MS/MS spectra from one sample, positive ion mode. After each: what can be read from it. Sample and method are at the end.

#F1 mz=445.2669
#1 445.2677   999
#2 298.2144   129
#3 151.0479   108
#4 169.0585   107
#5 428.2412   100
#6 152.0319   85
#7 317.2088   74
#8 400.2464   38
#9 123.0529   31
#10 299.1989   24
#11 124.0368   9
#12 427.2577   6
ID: Best ion formula, uncertain: C23H38N2NaO5+. Likely class: Carboxylic acids and derivatives. Estimated probability 0.86. Retention time: 5.3 min.
Peaks: 445.2677 C23H38N2NaO5+ precursor; 428.2412 C23H35NNaO5+ (NH3 lost); 427.2577 C23H36N2NaO4+ (H2O lost); 400.2464 C22H35NNaO4+ (CH3NO lost); 317.2088 C18H30NaO3+; 299.1989 C18H28NaO2+; 298.2144 C18H29NNaO+; 169.0585 C5H10N2NaO3+; 152.0319 C5H7NNaO3+; 151.0479 C5H8N2NaO2+; 124.0368 C4H7NNaO2+; 123.0529 C4H8N2NaO+

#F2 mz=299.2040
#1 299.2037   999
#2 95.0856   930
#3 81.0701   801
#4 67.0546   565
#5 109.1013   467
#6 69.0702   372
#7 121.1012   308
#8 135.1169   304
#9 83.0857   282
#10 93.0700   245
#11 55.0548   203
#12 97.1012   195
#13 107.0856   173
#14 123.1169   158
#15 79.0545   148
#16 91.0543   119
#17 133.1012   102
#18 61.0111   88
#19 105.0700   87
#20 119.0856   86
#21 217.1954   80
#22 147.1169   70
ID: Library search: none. Ranked ion formulas (unconfirmed): C17H31O2S+, score 0.56. Assuming C17H31O2S+: fragments: 217.1954 C16H25+, 147.1169 C11H15+, 135.1169 C10H15+, 133.1012 C10H13+, 123.1169 C9H15+, 121.1012 C9H13+, 119.0856 C9H11+, 109.1013 C8H13+, 107.0856 C8H11+, 105.0700 C8H9+, 97.1012 C7H13+, 95.0856 C7H11+, 93.0700 C7H9+, 91.0543 C7H7+, 83.0857 C6H11+, 81.0701 C6H9+, 79.0545 C6H7+, 69.0702 C5H9+, 67.0546 C5H7+, 61.0111 C2H5S+, 55.0548 C4H7+. Retention time: 5.4 min.

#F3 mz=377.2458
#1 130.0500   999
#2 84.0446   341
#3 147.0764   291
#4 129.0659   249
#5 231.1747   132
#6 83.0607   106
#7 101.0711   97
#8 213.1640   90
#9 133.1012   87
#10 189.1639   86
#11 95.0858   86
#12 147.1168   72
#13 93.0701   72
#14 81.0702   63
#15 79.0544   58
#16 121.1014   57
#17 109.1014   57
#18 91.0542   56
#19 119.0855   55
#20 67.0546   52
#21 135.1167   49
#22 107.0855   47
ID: C21H33N2O4+; most likely C21H32N2O4 as [M+H]+. No structure assigned. Likely class: Carboxylic acids and derivatives. Estimated probability 0.79. Retention time: 5.4 min.
Peaks: 231.1747 C16H23O+; 213.1640 C16H21+; 189.1639 C14H21+; 147.1168 C11H15+; 147.0764 C5H11N2O3+; 135.1167 C10H15+; 133.1012 C10H13+; 130.0500 C5H8NO3+; 129.0659 C5H9N2O2+; 121.1014 C9H13+; 119.0855 C9H11+; 109.1014 C8H13+; 107.0855 C8H11+; 101.0711 C4H9N2O+; 95.0858 C7H11+; 93.0701 C7H9+; 91.0542 C7H7+; 84.0446 C4H6NO+; 83.0607 C4H7N2+; 81.0702 C6H9+; 79.0544 C6H7+; 67.0546 C5H7+

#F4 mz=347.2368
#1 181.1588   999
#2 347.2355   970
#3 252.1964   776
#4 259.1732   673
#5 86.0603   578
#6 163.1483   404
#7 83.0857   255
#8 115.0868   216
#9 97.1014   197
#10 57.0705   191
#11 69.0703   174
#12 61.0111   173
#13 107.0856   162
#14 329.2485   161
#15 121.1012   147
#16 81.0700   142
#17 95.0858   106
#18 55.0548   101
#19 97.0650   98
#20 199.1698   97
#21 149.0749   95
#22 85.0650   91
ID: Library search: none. Ranked ion formulas (unconfirmed): C17H35N2O3S+, score 0.14. By mass alone: 163.1483 C12H19+, 121.1012 C9H13+, 115.0868 C5H11N2O+, 107.0856 C8H11+, 97.1014 C7H13+, 97.0650 C6H9O+, 95.0858 C7H11+, 86.0603 C4H8NO+, 85.0650 C5H9O+, 83.0857 C6H11+, 81.0700 C6H9+, 69.0703 C5H9+, 57.0705 C4H9+, 55.0548 C4H7+. Retention time: 5.5 min.

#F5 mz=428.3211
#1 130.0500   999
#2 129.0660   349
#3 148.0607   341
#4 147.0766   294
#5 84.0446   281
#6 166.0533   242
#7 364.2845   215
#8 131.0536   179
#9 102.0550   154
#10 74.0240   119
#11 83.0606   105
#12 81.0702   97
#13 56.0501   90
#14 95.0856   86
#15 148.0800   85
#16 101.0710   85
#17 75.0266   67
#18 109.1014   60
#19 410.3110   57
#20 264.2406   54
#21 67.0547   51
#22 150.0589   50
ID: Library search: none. No formula scored well. By mass alone: 148.0607 C5H10NO4+, 147.0766 C5H11N2O3+, 130.0500 C5H8NO3+, 129.0660 C5H9N2O2+, 109.1014 C8H13+, 102.0550 C4H8NO2+, 101.0710 C4H9N2O+, 95.0856 C7H11+, 84.0446 C4H6NO+, 83.0606 C4H7N2+, 81.0702 C6H9+, 74.0240 C2H4NO2+, 67.0547 C5H7+, 56.0501 C3H6N+. Retention time: 5.6 min.

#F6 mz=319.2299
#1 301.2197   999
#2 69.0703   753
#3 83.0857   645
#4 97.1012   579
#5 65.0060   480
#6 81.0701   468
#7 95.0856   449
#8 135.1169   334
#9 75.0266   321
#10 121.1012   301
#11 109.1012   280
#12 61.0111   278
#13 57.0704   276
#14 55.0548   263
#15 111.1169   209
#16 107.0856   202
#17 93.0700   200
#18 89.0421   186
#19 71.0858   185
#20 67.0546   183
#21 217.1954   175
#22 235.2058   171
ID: Best ion formula, uncertain: C20H31O3+. Estimated probability 0.72. Retention time: 5.6 min.
Peaks: 235.2058 C16H27O+ (C4H4O2 lost); 217.1954 C16H25+; 135.1169 C10H15+; 121.1012 C9H13+; 111.1169 C8H15+; 109.1012 C8H13+; 107.0856 C8H11+; 97.1012 C7H13+; 95.0856 C7H11+; 93.0700 C7H9+; 83.0857 C6H11+; 81.0701 C6H9+; 71.0858 C5H11+; 69.0703 C5H9+; 67.0546 C5H7+; 57.0704 C4H9+; 55.0548 C4H7+

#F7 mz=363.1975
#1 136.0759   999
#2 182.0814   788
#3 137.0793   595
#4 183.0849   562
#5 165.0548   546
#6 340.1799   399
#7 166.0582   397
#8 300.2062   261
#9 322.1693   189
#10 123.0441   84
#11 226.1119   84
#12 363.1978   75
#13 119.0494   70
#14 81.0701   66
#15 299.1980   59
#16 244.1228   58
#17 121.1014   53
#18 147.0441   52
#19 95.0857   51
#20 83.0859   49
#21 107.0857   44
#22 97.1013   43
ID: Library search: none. No formula scored well. By mass alone: 136.0759 C8H10NO+, 123.0441 C7H7O2+, 121.1014 C9H13+, 95.0857 C7H11+, 81.0701 C6H9+. Retention time: 5.7 min.

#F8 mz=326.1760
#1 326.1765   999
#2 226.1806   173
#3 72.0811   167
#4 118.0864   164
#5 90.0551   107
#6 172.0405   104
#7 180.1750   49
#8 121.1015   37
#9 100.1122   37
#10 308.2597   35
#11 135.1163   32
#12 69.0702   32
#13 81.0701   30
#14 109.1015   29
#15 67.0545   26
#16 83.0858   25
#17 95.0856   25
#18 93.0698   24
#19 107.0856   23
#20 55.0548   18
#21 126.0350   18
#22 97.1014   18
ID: [M+Na]+ of C15H29NO3S; best candidate, uncertain: 2-(decanoylamino)-4-methylsulfanylbutanoic acid, CCCCCCCCCC(=O)NC(CCSC)C(=O)O. Likely class: Carboxylic acids and derivatives. This ion alone may not settle the call. Estimated probability 0.66. Retention time: 5.7 min.
Peaks: 326.1765 C15H29NNaO3S+ precursor; 226.1806 C13H24NO2+ (C2H5NaOS lost); 180.1750 C12H22N+; 172.0405 C5H11NNaO2S+; 135.1163 C10H15+; 126.0350 C4H9NNaS+; 121.1015 C9H13+; 118.0864 C5H12NO2+; 109.1015 C8H13+; 107.0856 C8H11+; 100.1122 C6H14N+; 97.1014 C7H13+; 95.0856 C7H11+; 93.0698 C7H9+; 90.0551 C3H8NO2+; 83.0858 C6H11+; 81.0701 C6H9+; 72.0811 C4H10N+; 69.0702 C5H9+; 67.0545 C5H7+; 55.0548 C4H7+

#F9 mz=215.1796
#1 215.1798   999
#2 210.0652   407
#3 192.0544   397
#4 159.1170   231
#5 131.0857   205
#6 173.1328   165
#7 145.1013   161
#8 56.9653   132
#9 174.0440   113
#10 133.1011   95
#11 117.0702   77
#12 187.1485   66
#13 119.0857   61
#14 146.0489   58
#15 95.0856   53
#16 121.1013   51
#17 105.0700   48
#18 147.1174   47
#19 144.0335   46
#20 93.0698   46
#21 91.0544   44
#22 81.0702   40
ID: Best ion formula, uncertain: C16H23+. Estimated probability 0.84. Retention time: 5.7 min.
Peaks: 215.1798 C16H23+ precursor; 187.1485 C14H19+ (C2H4 lost); 173.1328 C13H17+ (C3H6 lost); 159.1170 C12H15+ (C4H8 lost); 147.1174 C11H15+ (C5H8 lost); 145.1013 C11H13+ (C5H10 lost); 133.1011 C10H13+ (C6H10 lost); 131.0857 C10H11+ (C6H12 lost); 121.1013 C9H13+ (C7H10 lost); 119.0857 C9H11+ (C7H12 lost); 117.0702 C9H9+ (C7H14 lost); 105.0700 C8H9+; 95.0856 C7H11+; 93.0698 C7H9+; 91.0544 C7H7+; 81.0702 C6H9+

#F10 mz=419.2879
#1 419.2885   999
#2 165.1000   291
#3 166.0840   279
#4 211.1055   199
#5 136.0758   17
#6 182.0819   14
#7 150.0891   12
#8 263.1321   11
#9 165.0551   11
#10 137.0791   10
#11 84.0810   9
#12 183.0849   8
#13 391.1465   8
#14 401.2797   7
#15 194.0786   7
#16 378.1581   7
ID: C22H40N2NaO4+; most likely C22H40N2O4 as [M+Na]+. No structure assigned. Likely class: Carboxylic acids and derivatives. This ion alone may not settle the call. Estimated probability 0.83. Retention time: 5.8 min.
Peaks: 419.2885 C22H40N2NaO4+ precursor; 211.1055 C8H16N2NaO3+; 182.0819 C9H12NO3+; 166.0840 C7H13NNaO2+; 165.1000 C7H14N2NaO+; 150.0891 C7H13NNaO+; 136.0758 C8H10NO+

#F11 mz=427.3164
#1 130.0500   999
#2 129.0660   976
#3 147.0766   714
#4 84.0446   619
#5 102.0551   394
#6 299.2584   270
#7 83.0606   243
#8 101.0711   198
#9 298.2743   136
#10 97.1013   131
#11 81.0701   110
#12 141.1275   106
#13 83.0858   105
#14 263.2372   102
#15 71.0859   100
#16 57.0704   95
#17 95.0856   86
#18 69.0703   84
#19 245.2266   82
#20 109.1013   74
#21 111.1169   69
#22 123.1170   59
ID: C23H43N2O5+; most likely C23H42N2O5 as [M+H]+. No structure assigned. Likely class: Carboxylic acids and derivatives. This scan alone may not settle the call. Estimated probability 0.87. Retention time: 5.9 min.
Peaks: 299.2584 C18H35O3+; 298.2743 C18H36NO2+; 263.2372 C18H31O+; 245.2266 C18H29+; 147.0766 C5H11N2O3+; 141.1275 C9H17O+; 130.0500 C5H8NO3+; 129.0660 C5H9N2O2+; 123.1170 C9H15+; 111.1169 C8H15+; 109.1013 C8H13+; 102.0551 C4H8NO2+; 101.0711 C4H9N2O+; 97.1013 C7H13+; 95.0856 C7H11+; 84.0446 C4H6NO+; 83.0858 C6H11+; 83.0606 C4H7N2+; 81.0701 C6H9+; 71.0859 C5H11+; 69.0703 C5H9+; 57.0704 C4H9+

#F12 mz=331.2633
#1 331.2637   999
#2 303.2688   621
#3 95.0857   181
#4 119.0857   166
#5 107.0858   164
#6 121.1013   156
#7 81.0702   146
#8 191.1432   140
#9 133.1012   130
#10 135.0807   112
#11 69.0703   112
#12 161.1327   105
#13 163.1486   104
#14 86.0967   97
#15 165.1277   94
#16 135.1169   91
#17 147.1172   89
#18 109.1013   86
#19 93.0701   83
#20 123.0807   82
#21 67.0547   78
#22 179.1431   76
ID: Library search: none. No formula scored well. Mass differences fit CO to 303.2688. By mass alone: 165.1277 C11H17O+, 163.1486 C12H19+, 161.1327 C12H17+, 147.1172 C11H15+, 135.1169 C10H15+, 135.0807 C9H11O+, 133.1012 C10H13+, 123.0807 C8H11O+, 121.1013 C9H13+, 119.0857 C9H11+, 109.1013 C8H13+, 107.0858 C8H11+, 95.0857 C7H11+, 93.0701 C7H9+, 86.0967 C5H12N+, 81.0702 C6H9+, 69.0703 C5H9+, 67.0547 C5H7+. Retention time: 6.0 min.

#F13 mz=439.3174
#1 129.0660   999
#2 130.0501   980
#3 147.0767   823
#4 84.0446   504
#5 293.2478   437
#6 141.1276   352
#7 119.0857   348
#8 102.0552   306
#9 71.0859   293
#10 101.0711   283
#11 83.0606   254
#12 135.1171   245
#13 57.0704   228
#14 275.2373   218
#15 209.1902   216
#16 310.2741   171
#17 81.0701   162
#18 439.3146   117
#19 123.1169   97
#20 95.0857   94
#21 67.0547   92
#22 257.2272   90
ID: C24H43N2O5+; most likely C24H42N2O5 as [M+H]+. No structure assigned. Likely class: Carboxylic acids and derivatives. Estimated probability 0.84. Retention time: 6.0 min.
Peaks: 439.3146 C24H43N2O5+ precursor; 310.2741 C19H36NO2+; 293.2478 C19H33O2+; 275.2373 C19H31O+; 257.2272 C19H29+; 209.1902 C14H25O+; 147.0767 C5H11N2O3+; 141.1276 C9H17O+; 135.1171 C10H15+; 130.0501 C5H8NO3+; 129.0660 C5H9N2O2+; 123.1169 C9H15+; 119.0857 C9H11+; 102.0552 C4H8NO2+; 101.0711 C4H9N2O+; 95.0857 C7H11+; 84.0446 C4H6NO+; 83.0606 C4H7N2+; 81.0701 C6H9+; 71.0859 C5H11+; 67.0547 C5H7+; 57.0704 C4H9+

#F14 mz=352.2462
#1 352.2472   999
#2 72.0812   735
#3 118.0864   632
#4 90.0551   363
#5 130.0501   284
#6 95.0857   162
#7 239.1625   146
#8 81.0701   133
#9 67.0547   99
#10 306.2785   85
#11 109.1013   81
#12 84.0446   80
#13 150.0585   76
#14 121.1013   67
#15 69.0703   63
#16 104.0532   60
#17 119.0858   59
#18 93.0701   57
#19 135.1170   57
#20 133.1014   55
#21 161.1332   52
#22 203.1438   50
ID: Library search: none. No formula scored well. By mass alone: 135.1170 C10H15+, 133.1014 C10H13+, 130.0501 C5H8NO3+, 121.1013 C9H13+, 119.0858 C9H11+, 118.0864 C5H12NO2+, 109.1013 C8H13+, 95.0857 C7H11+, 93.0701 C7H9+, 90.0551 C3H8NO2+, 84.0446 C4H6NO+, 81.0701 C6H9+, 72.0812 C4H10N+, 69.0703 C5H9+, 67.0547 C5H7+. Retention time: 6.0 min.

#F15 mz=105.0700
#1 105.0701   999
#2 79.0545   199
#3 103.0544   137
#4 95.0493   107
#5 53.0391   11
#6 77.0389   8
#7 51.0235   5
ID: The ion is C8H9+. Retention time: 6.0 min.

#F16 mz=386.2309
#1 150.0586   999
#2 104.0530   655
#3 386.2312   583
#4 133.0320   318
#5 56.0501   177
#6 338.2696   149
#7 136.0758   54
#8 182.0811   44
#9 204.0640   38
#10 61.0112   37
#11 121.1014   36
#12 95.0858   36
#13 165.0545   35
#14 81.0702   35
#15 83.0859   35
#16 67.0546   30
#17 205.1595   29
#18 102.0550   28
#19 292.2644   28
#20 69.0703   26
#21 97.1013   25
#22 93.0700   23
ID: The ion is C21H33NNaO4+. This ion alone may not settle the call. Much of the strong signal is not assigned to this ion. Retention time: 6.0 min.

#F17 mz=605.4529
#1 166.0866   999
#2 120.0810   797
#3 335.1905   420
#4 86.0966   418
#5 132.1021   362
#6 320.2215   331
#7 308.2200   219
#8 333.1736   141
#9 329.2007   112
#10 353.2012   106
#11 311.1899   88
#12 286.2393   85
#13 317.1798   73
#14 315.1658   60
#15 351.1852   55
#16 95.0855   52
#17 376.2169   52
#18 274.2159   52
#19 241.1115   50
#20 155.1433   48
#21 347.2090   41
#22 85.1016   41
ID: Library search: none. No formula scored well. By mass alone: 166.0866 C9H12NO2+, 132.1021 C6H14NO2+, 120.0810 C8H10N+, 95.0855 C7H11+, 86.0966 C5H12N+. Retention time: 6.1 min.

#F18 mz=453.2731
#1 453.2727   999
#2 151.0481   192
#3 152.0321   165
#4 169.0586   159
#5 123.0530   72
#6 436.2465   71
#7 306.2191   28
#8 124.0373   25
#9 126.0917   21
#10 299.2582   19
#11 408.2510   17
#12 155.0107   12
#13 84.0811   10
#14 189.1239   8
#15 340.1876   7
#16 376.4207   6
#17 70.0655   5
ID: C25H38N2NaO4+; most likely C25H38N2O4 as [M+Na]+. No structure assigned. Estimated probability 0.75. Retention time: 6.1 min.
Peaks: 453.2727 C25H38N2NaO4+ precursor; 436.2465 C25H35NNaO4+ (NH3 lost); 408.2510 C24H35NNaO3+ (CH3NO lost); 306.2191 C20H29NNa+; 299.2582 C18H35O3+; 189.1239 C8H17N2O3+; 169.0586 C5H10N2NaO3+; 152.0321 C5H7NNaO3+; 151.0481 C5H8N2NaO2+; 126.0917 C7H12NO+; 124.0373 C4H7NNaO2+; 123.0530 C4H8N2NaO+; 84.0811 C5H10N+

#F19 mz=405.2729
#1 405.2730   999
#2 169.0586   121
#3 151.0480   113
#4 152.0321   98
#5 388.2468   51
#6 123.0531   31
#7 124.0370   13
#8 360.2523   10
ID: Probably FA 16:1 amide of glutamine, C21H38N2O4, as [M+Na]+. Estimated probability 0.76. Retention time: 6.2 min.
Peaks: 405.2730 C21H38N2NaO4+ precursor; 388.2468 C21H35NNaO4+ (NH3 lost); 360.2523 C20H35NNaO3+ (CH3NO lost); 169.0586 C5H10N2NaO3+; 152.0321 C5H7NNaO3+; 151.0480 C5H8N2NaO2+; 124.0370 C4H7NNaO2+; 123.0531 C4H8N2NaO+

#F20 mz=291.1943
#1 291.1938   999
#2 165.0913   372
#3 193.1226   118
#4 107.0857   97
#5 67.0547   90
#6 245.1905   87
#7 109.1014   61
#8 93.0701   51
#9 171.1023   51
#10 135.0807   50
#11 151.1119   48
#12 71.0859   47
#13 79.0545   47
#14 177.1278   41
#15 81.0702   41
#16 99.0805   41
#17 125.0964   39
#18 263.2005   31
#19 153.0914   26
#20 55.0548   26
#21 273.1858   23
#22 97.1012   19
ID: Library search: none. No formula scored well. By mass alone: 171.1023 C9H15O3+, 165.0913 C10H13O2+, 153.0914 C9H13O2+, 151.1119 C10H15O+, 135.0807 C9H11O+, 125.0964 C8H13O+, 109.1014 C8H13+, 107.0857 C8H11+, 99.0805 C6H11O+, 97.1012 C7H13+, 93.0701 C7H9+, 81.0702 C6H9+, 79.0545 C6H7+, 71.0859 C5H11+, 67.0547 C5H7+, 55.0548 C4H7+. Retention time: 6.2 min.

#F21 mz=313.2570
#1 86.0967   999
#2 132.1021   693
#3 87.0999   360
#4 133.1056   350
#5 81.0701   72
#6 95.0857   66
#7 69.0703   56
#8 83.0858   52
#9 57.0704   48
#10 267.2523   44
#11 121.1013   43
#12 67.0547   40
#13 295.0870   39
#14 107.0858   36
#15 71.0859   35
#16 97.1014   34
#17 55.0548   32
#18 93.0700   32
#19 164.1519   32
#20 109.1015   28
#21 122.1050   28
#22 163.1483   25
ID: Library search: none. No formula scored well. By mass alone: 132.1021 C6H14NO2+, 95.0857 C7H11+, 86.0967 C5H12N+, 83.0858 C6H11+, 81.0701 C6H9+, 69.0703 C5H9+. Retention time: 6.3 min.

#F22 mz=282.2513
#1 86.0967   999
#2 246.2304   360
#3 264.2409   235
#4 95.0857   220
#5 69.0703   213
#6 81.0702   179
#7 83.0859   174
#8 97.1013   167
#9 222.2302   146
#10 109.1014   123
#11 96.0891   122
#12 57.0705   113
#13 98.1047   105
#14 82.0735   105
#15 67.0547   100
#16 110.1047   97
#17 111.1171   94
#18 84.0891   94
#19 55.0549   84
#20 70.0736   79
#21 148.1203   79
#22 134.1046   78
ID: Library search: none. No formula scored well. Mass differences fit H2O to 264.2409, 2 H2O to 246.2304, C2H4O2 to 222.2302. By mass alone: 86.0967 C5H12N+, 81.0702 C6H9+, 69.0703 C5H9+, 67.0547 C5H7+, 57.0705 C4H9+, 55.0549 C4H7+. Retention time: 6.4 min.

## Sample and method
Organism listed for the study: Bacteria
MS platform: Q Exactive
Sample: strain: JB182
Title: Cheese culture extracts 20190516
Repository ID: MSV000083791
